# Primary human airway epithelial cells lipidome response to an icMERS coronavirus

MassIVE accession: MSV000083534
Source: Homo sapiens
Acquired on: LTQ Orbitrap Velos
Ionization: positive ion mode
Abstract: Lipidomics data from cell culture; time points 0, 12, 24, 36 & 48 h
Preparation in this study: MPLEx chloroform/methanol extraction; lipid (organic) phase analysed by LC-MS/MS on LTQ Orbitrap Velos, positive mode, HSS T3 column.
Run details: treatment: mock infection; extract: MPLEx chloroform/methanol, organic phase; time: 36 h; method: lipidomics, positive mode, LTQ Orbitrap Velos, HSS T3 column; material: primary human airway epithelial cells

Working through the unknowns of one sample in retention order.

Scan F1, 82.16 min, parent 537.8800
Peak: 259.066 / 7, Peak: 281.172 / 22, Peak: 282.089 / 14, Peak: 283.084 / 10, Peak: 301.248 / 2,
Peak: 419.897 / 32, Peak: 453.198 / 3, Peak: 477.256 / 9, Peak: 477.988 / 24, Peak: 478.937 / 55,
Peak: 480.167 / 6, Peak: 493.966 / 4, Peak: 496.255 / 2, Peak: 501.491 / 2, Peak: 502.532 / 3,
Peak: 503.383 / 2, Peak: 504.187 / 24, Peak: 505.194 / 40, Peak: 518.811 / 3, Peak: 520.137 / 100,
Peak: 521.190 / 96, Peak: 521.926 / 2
Likely inorganic or metal-containing ion. This scan alone may not settle the call.

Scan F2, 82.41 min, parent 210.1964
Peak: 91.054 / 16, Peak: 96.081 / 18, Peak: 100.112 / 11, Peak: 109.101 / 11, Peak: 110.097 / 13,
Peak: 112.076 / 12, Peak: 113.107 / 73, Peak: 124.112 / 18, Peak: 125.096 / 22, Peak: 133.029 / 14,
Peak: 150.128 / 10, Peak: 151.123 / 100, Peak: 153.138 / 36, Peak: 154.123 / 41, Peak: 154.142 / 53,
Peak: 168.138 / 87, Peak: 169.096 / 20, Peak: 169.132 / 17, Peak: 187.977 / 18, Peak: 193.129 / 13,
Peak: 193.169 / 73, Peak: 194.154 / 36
C12H24N3+; most likely C12H23N3 as [M+H]+. No structure assigned. This scan alone may not settle the call.
Peak assignments: 91.054 = C7H7+; 96.081 = C6H10N+; 100.112 = C6H14N+; 109.101 = C8H13+; 110.097 = C7H12N+; 113.107 = C6H13N2+; 124.112 = C8H14N+; 150.128 = C10H16N+; 151.123 = C9H15N2+; 153.138 = C9H17N2+; 193.169 = C12H21N2+

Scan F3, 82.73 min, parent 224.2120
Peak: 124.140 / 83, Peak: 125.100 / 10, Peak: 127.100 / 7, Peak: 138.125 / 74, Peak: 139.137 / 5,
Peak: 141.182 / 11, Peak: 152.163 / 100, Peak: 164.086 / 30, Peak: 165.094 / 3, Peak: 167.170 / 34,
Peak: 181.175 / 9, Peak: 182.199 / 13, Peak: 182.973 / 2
Ion formula C13H26N3+; adduct and structure open. This scan alone may not settle the call. Some main peaks are unassigned, so the spectrum may be mixed.

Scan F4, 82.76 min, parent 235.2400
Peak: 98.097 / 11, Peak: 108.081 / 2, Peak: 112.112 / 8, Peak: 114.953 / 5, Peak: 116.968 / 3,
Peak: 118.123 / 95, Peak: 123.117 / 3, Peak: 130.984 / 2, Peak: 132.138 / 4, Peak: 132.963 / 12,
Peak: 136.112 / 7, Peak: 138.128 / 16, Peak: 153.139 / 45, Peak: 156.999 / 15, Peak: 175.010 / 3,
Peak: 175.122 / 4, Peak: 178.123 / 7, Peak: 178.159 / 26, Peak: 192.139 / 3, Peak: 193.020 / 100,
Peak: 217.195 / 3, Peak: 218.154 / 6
The ion at 118.123 would be the monomer if this is a proton-bound dimer. Small ions: 118.123 C6H16NO+. No formula scored well. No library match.

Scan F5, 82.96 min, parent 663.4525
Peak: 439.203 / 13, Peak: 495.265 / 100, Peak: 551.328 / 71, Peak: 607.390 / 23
[M+H]+ of C42H63O4P, probably Tris(2,4-di-tert-butylphenyl)phosphate, CC(C)(C)c1ccc(OP(=O)(Oc2ccc(C(C)(C)C)cc2C(C)(C)C)Oc2ccc(C(C)(C)C)cc2C(C)(C)C)c(C(C)(C)C)c1. Likely class: Organic phosphoric acids and derivatives.
Ranked candidates for C42H63O4P [M+H]+: Tris(2,4-di-tert-butylphenyl)phosphate, CC(C)(C)c1ccc(OP(=O)(Oc2ccc(C(C)(C)C)cc2C(C)(C)C)Oc2ccc(C(C)(C)C)cc2C(C)(C)C)c(C(C)(C)C)c1: 0.80; tris(3,5-ditert-butylphenyl) phosphate, CC(C)(C)c1cc(OP(=O)(Oc2cc(C(C)(C)C)cc(C(C)(C)C)c2)Oc2cc(C(C)(C)C)cc(C(C)(C)C)c2)cc(C(C)(C)C)c1: 0.04; something else: 0.16
Peak assignments: 439.203 = C26H32O4P+; 495.265 = C30H40O4P+; 551.328 = C34H48O4P+; 607.390 = C38H56O4P+

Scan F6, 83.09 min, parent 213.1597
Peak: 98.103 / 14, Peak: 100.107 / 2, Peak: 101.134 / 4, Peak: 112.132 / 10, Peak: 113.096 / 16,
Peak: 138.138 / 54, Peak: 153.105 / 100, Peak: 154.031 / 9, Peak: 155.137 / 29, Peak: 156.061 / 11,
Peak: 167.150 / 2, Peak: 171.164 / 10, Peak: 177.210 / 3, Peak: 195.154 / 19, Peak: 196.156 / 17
Ion formula probably C11H21N2O2+. Some main peaks are unassigned, so the spectrum may be mixed.

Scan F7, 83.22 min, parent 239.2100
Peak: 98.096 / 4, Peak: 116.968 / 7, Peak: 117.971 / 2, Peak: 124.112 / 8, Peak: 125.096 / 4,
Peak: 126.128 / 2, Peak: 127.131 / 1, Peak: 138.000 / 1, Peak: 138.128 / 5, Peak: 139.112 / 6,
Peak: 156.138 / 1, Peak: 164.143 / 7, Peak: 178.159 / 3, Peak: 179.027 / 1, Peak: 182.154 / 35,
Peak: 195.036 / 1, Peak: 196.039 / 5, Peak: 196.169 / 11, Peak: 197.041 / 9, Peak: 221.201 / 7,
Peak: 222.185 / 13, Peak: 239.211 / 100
C14H27N2O+; most likely C14H26N2O as [M+H]+. No structure assigned.
Peak assignments: 98.096 = C6H12N+; 124.112 = C8H14N+; 125.096 = C8H13O+; 126.128 = C8H16N+; 138.128 = C9H16N+; 139.112 = C9H15O+; 164.143 = C11H18N+; 178.159 = C12H20N+; 182.154 = C11H20NO+; 196.169 = C12H22NO+; 221.201 = C14H25N2+; 222.185 = C14H24NO+; 239.211 = C14H27N2O+ (precursor)

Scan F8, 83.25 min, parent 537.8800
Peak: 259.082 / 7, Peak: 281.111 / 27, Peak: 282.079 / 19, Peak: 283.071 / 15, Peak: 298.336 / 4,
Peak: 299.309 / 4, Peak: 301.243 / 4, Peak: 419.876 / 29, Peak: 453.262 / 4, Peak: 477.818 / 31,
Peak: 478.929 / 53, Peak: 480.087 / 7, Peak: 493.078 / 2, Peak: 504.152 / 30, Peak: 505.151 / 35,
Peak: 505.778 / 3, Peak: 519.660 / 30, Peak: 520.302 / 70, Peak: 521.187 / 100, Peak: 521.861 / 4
Likely inorganic or metal-containing ion. This scan alone may not settle the call.

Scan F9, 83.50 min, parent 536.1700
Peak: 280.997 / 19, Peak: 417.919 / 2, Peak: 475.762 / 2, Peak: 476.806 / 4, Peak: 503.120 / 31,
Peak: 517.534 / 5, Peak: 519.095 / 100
Likely siloxane background ion. This scan alone may not settle the call.

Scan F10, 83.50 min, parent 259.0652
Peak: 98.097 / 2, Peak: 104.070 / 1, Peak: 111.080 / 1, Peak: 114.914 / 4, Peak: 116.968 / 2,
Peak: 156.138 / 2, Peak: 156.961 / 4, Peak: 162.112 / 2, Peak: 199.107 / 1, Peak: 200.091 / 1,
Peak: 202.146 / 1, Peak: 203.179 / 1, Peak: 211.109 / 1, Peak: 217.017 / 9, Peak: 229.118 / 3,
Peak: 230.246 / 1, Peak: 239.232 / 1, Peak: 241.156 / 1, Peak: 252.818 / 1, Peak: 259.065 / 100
Losses from the precursor: C3H6 to 217.017. Small ions: 104.070 C4H10NO2+. No formula scored well. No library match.

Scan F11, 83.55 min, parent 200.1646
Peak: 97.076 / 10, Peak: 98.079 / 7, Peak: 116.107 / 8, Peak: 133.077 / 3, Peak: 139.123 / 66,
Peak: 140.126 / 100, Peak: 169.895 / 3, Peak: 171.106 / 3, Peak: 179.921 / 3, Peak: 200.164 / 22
Small ions: 139.123 C8H15N2+. No formula scored well. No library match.

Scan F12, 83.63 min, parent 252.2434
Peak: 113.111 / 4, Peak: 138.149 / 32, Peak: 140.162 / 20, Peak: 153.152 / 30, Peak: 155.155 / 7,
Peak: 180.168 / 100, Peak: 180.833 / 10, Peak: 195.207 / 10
Ion formula C15H30N3+; adduct and structure open. This scan alone may not settle the call. Some main peaks are unassigned, so the spectrum may be mixed.

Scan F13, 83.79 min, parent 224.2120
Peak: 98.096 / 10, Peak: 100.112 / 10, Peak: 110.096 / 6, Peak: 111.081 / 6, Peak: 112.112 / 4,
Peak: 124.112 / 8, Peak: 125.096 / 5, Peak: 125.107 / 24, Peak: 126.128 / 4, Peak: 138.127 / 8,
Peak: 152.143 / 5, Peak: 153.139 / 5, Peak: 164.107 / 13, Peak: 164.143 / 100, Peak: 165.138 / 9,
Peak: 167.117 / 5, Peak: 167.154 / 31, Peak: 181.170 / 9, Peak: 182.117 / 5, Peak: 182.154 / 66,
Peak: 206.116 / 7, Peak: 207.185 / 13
C13H26N3+; most likely C13H25N3 as [M+H]+. No structure assigned.
Ranked candidates for C13H25N3 [M+H]+: CC(C)C1N2CC3(C)CN1CC(C)(C2)C3N: 0.11; something else: 0.89
Peak assignments: 98.096 = C6H12N+; 100.112 = C6H14N+; 110.096 = C7H12N+; 124.112 = C8H14N+; 125.107 = C7H13N2+; 126.128 = C8H16N+; 138.127 = C9H16N+; 152.143 = C10H18N+; 153.139 = C9H17N2+; 164.143 = C11H18N+; 165.138 = C10H17N2+; 167.154 = C10H19N2+; 181.170 = C11H21N2+; 207.185 = C13H23N2+

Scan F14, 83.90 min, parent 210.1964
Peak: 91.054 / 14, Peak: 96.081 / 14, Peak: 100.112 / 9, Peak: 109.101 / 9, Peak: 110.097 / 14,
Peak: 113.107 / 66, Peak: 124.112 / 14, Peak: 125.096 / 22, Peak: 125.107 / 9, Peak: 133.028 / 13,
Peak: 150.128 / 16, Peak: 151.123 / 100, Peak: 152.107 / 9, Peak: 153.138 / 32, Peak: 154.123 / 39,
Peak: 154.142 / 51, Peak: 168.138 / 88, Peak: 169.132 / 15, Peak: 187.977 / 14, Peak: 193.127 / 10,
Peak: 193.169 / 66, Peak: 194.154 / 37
C12H24N3+; most likely C12H23N3 as [M+H]+. No structure assigned. This scan alone may not settle the call.
Peak assignments: 91.054 = C7H7+; 96.081 = C6H10N+; 100.112 = C6H14N+; 109.101 = C8H13+; 110.097 = C7H12N+; 113.107 = C6H13N2+; 124.112 = C8H14N+; 125.107 = C7H13N2+; 150.128 = C10H16N+; 151.123 = C9H15N2+; 153.138 = C9H17N2+; 193.169 = C12H21N2+

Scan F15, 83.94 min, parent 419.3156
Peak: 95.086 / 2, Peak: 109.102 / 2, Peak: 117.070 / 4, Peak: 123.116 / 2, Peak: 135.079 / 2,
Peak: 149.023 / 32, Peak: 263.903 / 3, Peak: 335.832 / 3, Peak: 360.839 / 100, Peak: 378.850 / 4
Ion formula probably C26H43O4+. This scan alone may not settle the call. Some main peaks are unassigned, so the spectrum may be mixed.

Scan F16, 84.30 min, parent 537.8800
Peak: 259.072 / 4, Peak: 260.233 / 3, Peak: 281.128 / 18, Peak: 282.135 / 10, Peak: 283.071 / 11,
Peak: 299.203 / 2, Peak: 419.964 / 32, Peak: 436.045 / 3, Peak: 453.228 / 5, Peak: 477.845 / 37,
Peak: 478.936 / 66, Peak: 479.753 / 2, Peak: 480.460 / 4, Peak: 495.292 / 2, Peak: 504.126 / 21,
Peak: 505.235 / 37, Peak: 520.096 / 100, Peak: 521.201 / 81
Likely inorganic or metal-containing ion. This scan alone may not settle the call.

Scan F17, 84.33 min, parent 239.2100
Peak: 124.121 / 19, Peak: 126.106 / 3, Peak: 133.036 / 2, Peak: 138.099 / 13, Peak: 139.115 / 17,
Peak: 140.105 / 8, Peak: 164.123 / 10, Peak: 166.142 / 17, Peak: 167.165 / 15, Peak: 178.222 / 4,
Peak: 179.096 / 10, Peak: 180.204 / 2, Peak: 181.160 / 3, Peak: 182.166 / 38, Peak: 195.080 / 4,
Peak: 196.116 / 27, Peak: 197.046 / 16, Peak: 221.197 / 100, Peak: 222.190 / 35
Ion formula C14H27N2O+; adduct and structure open. This scan alone may not settle the call. Some main peaks are unassigned, so the spectrum may be mixed.

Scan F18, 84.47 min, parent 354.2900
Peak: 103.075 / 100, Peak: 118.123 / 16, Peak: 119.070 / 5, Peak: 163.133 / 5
Small ions: 119.070 C5H11O3+, 118.123 C6H16NO+. No formula scored well. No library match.

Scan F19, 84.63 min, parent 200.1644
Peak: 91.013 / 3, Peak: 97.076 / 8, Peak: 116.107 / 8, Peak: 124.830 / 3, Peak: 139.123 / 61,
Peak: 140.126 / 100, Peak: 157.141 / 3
Ion formula probably C11H22NO2+. This scan alone may not settle the call.

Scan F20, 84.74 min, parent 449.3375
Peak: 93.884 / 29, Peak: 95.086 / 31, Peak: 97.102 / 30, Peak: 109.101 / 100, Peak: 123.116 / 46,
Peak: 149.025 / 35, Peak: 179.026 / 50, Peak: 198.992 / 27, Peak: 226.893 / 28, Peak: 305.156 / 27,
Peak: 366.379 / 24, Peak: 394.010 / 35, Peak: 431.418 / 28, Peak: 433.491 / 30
Ion formula probably C26H45N2O4+.

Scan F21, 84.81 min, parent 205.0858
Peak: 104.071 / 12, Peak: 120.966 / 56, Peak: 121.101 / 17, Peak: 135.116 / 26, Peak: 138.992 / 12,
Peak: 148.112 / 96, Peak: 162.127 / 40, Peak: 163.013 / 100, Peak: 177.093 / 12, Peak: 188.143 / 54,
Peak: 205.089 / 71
Ion formula probably C12H13O3+. The call may need more than this one scan.

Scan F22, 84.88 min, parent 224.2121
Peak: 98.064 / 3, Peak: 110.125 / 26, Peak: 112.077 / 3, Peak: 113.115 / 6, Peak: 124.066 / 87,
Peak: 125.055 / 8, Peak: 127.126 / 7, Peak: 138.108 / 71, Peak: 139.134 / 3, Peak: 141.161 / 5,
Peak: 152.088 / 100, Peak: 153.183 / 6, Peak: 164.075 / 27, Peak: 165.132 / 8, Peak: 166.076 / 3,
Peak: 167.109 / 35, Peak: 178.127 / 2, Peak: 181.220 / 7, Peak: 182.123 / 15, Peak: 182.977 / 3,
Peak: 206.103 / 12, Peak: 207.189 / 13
Ion formula C13H26N3+; adduct and structure open. This scan alone may not settle the call. Some main peaks are unassigned, so the spectrum may be mixed.
